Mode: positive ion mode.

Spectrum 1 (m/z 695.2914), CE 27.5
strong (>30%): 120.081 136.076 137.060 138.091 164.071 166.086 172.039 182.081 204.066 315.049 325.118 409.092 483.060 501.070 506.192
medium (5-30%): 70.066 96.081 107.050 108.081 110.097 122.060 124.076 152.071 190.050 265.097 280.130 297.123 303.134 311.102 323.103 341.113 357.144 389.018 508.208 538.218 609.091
By mass alone: 152.071 C8H10NO2+, 138.091 C8H12NO+, 136.076 C8H10NO+, 124.076 C7H10NO+, 122.060 C7H8NO+, 120.081 C8H10N+, 110.097 C7H12N+, 108.081 C7H10N+, 107.050 C7H7O+, 96.081 C6H10N+.

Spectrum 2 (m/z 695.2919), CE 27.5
strong (>30%): 136.076 [C8H10NO+] 138.091 [C8H12NO+] 164.071 [C9H10NO2+] 166.086 [C9H12NO2+] 172.039 [C10H6NO2+] 182.081 [C9H12NO3+] 204.065 [C11H10NO3+] 325.118 [C18H17N2O4+] 506.192 [C27H28N3O7+ loss of C8H15NO4]
medium (5-30%): 94.066 [C6H8N+] 96.081 [C6H10N+] 107.050 [C7H7O+] 108.081 [C7H10N+] 110.097 [C7H12N+] 120.081 [C8H10N+] 122.060 [C7H8NO+] 124.076 [C7H10NO+] 140.070 [C7H10NO2+] 144.044 [C9H6NO+] 146.060 [C9H8NO+] 158.081 [C7H12NO3+] 190.050 [C10H8NO3+] 237.102 [C15H13N2O+] 259.108 [C14H15N2O3+] 265.097 [C16H13N2O2+] 285.124 [C16H17N2O3+] 293.092 [C17H13N2O3+] 297.124 [C17H17N2O3+] 303.133 [C13H21NO7+•] 320.132 341.113 [C18H17N2O5+] 343.128 [C15H21NO8+•] 357.145 [C19H21N2O5+] 373.139 [C19H21N2O6+] 538.219 [C28H32N3O8+ loss of C7H11NO3] 627.246 [C34H35N4O8+ loss of CH8O3]
C35H43N4O11+; most likely C35H42N4O11 as [M+H]+. No structure assigned.

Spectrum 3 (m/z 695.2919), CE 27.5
strong (>30%): 136.076 [C8H10NO+] 138.091 [C8H12NO+] 164.071 [C9H10NO2+] 166.086 [C9H12NO2+] 172.039 [C10H6NO2+] 182.081 [C9H12NO3+] 204.065 [C11H10NO3+] 325.118 [C18H17N2O4+] 506.192 [C27H28N3O7+ loss of C8H15NO4]
medium (5-30%): 94.066 [C6H8N+] 96.081 [C6H10N+] 107.050 [C7H7O+] 108.081 [C7H10N+] 110.097 [C7H12N+] 120.081 [C8H10N+] 122.060 [C7H8NO+] 124.076 [C7H10NO+] 140.070 [C7H10NO2+] 144.044 [C9H6NO+] 146.060 [C9H8NO+] 158.081 [C7H12NO3+] 190.050 [C10H8NO3+] 237.102 [C15H13N2O+] 259.108 [C14H15N2O3+] 265.097 [C16H13N2O2+] 285.124 [C16H17N2O3+] 293.092 [C17H13N2O3+] 297.124 [C17H17N2O3+] 303.133 [C13H21NO7+•] 320.132 341.113 [C18H17N2O5+] 343.128 [C15H21NO8+•] 357.145 [C19H21N2O5+] 373.139 [C19H21N2O6+] 538.219 [C28H32N3O8+ loss of C7H11NO3] 627.246 [C34H35N4O8+ loss of CH8O3]
C35H43N4O11+; most likely C35H42N4O11 as [M+H]+. No structure assigned.

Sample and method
Study organism: Cucurbita moschata
Mass spectrometer: Q Exactive
Data set: Reference metabolome of Cucurbita moschata, several tissues, redundant spectra removed
